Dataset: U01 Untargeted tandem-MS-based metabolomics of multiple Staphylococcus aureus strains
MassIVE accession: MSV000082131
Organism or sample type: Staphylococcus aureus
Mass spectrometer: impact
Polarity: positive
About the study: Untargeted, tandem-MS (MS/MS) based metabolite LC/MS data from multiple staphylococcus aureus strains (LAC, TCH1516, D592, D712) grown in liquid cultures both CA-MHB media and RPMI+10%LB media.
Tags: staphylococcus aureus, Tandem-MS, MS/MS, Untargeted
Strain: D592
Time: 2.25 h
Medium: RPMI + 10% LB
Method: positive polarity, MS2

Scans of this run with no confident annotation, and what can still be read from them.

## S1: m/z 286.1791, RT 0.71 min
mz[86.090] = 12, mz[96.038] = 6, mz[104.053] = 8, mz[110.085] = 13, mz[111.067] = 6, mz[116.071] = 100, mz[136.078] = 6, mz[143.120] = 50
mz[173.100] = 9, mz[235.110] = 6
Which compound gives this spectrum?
Ion C18H24NO2+, likely [M+H]+ of C18H23NO2; structure open.

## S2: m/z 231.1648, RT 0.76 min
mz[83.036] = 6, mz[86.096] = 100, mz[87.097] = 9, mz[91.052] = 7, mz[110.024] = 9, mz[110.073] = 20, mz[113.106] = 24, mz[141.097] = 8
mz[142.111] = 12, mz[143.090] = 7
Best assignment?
Fragments with one fitting formula: 86.096 C5H12N+.

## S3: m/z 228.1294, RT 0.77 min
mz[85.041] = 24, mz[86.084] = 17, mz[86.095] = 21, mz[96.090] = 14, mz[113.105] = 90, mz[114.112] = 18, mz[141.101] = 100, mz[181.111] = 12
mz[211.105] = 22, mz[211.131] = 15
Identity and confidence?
Fragments with one fitting formula: 86.095 C5H12N+.
